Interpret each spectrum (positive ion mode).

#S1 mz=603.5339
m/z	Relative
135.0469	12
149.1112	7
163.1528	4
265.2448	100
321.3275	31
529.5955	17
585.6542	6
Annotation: Ion formula C39H71O4+; adduct and structure open. This scan alone may not settle the call. Much of the strong signal is not assigned to this ion. Elutes at 47.5 min.

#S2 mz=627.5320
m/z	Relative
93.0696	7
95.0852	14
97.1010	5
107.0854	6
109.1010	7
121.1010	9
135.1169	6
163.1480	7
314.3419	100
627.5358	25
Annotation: Tentative composition C41H71O4+. Much of the strong signal is not assigned to this ion. Elutes at 45.2 min.

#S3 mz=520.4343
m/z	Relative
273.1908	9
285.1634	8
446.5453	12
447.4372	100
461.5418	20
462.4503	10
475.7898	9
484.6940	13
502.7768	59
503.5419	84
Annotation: Tentative composition C32H58NO4+. This scan alone may not settle the call. Much of the strong signal is not assigned to this ion. Elutes at 44.3 min.

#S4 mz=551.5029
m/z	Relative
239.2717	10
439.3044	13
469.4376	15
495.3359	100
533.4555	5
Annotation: Ion formula C35H67O4+; adduct and structure open. This scan alone may not settle the call. Much of the strong signal is not assigned to this ion. Elutes at 45.9 min.

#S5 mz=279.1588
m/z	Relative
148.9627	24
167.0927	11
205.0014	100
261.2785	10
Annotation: Ion formula C16H23O4+; adduct and structure open. This scan alone may not settle the call. Much of the strong signal is not assigned to this ion. Elutes at 45.8 min.

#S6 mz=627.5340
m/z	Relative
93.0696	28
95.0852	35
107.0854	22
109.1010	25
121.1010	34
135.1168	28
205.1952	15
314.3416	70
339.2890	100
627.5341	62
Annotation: Tentative composition C41H71O4+. Elutes at 47.4 min.

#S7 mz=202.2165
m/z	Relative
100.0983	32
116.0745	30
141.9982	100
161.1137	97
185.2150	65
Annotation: Tentative composition C12H28NO+. Much of the strong signal is not assigned to this ion. Elutes at 45.2 min.

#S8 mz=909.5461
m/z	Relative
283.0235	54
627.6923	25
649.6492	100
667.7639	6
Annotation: Tentative composition C47H83NaO13P+. Much of the strong signal is not assigned to this ion. Elutes at 45.8 min.

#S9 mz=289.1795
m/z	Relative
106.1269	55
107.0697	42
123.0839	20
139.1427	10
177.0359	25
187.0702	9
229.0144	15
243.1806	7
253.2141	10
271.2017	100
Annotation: Tentative composition C18H25O3+. Another ion of the same compound would help confirm this. Much of the strong signal is not assigned to this ion. Elutes at 44.1 min.

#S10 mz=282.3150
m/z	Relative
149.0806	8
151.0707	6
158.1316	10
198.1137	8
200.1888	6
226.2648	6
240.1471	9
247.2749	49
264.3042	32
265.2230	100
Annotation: Tentative composition C19H40N+. This scan alone may not settle the call. Much of the strong signal is not assigned to this ion. Elutes at 46.1 min.

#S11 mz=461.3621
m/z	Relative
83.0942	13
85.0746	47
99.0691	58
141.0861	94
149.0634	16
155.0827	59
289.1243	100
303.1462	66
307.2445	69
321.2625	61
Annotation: Tentative composition C29H49O4+. Another ion of the same compound would help confirm this. Much of the strong signal is not assigned to this ion. Elutes at 47.2 min.

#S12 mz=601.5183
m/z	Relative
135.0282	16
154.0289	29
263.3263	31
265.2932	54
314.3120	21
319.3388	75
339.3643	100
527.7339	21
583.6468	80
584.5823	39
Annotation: Tentative composition C39H69O4+. This scan alone may not settle the call. Much of the strong signal is not assigned to this ion. Elutes at 44.0 min.

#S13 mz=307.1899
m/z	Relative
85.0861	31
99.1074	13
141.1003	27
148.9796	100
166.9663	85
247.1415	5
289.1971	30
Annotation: Ion formula C18H27O4+; adduct and structure open. This scan alone may not settle the call. Much of the strong signal is not assigned to this ion. Elutes at 43.5 min.

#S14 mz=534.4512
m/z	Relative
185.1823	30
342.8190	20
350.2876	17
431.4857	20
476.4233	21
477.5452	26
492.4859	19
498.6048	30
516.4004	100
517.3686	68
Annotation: Tentative composition C33H60NO4+. Much of the strong signal is not assigned to this ion. Elutes at 44.3 min.

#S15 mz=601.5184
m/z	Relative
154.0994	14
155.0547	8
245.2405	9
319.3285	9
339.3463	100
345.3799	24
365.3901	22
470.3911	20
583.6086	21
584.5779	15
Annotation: Tentative composition C39H69O4+. Elutes at 45.2 min.

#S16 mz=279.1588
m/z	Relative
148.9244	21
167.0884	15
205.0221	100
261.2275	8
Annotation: Ion formula C16H23O4+; adduct and structure open. This scan alone may not settle the call. Much of the strong signal is not assigned to this ion. Elutes at 43.5 min.

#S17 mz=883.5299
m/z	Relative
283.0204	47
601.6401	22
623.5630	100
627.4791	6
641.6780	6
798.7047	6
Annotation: Likely the lipid PI 36:3 (C45H81O13P, [M+Na]+). Estimated probability 0.75. Elutes at 45.1 min.

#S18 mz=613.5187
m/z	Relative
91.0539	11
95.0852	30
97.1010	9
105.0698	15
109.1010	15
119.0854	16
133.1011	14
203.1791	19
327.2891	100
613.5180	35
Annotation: Tentative composition C40H69O4+. Elutes at 45.6 min.

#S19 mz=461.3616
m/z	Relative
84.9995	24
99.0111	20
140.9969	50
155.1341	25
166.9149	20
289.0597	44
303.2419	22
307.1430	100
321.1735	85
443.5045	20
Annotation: Ion formula C29H49O4+; adduct and structure open. This scan alone may not settle the call. Much of the strong signal is not assigned to this ion. Elutes at 46.2 min.

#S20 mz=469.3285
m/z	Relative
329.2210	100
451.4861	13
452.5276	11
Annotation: Tentative composition C28H46NaO4+. This scan alone may not settle the call. Much of the strong signal is not assigned to this ion. Elutes at 43.7 min.

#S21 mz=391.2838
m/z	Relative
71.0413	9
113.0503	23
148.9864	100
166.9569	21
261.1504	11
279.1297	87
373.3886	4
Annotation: Tentative composition C24H39O4+. This scan alone may not settle the call. Much of the strong signal is not assigned to this ion. Elutes at 45.0 min.

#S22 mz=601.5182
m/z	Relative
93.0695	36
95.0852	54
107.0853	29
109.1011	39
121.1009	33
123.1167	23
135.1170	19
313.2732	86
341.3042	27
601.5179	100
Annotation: Tentative composition C39H69O4+. Elutes at 46.6 min.

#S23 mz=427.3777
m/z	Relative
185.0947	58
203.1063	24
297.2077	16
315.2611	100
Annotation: Ion formula C26H51O4+; adduct and structure open. This scan alone may not settle the call. Much of the strong signal is not assigned to this ion. Elutes at 46.7 min.

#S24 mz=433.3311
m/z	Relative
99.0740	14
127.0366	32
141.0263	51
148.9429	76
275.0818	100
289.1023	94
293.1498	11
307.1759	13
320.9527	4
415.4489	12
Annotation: Tentative composition C27H45O4+. This scan alone may not settle the call. Much of the strong signal is not assigned to this ion. Elutes at 44.4 min.

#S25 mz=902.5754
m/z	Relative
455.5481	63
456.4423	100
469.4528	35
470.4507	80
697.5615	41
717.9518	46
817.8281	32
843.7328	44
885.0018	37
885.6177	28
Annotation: Tentative composition C47H85NO13P+. Much of the strong signal is not assigned to this ion. Elutes at 44.5 min.

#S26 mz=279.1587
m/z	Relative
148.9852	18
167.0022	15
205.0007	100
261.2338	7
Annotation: Ion formula C16H23O4+; adduct and structure open. This scan alone may not settle the call. Much of the strong signal is not assigned to this ion. Elutes at 44.5 min.

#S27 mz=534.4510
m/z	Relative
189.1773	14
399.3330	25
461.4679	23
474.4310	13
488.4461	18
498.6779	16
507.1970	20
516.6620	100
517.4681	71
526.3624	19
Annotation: Precursor loses CH2O2 to 488.4461, C2H4O2 to 474.4310. Tentative composition C33H60NO4+. Much of the strong signal is not assigned to this ion. Elutes at 46.6 min.

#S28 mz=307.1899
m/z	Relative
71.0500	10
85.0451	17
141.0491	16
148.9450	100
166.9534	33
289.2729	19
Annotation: Ion formula C18H27O4+; adduct and structure open. This scan alone may not settle the call. Much of the strong signal is not assigned to this ion. Elutes at 44.5 min.

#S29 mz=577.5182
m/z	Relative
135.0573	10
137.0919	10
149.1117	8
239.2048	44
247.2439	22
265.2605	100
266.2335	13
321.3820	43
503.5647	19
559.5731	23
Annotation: Ion formula C37H69O4+; adduct and structure open. This scan alone may not settle the call. Much of the strong signal is not assigned to this ion. Elutes at 46.5 min.

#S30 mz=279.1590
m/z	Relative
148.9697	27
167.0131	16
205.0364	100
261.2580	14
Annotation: Ion formula C16H23O4+; adduct and structure open. This scan alone may not settle the call. Much of the strong signal is not assigned to this ion. Elutes at 47.1 min.

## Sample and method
Organism: Homo sapiens
Instrument: LTQ Orbitrap Velos
Sample metadata: treatment: mock infection (no virus); time: 24 h; material: primary lung fibroblasts; method: lipidomics LC-MS/MS, positive mode, HSS T3, LTQ Orbitrap Velos
Project: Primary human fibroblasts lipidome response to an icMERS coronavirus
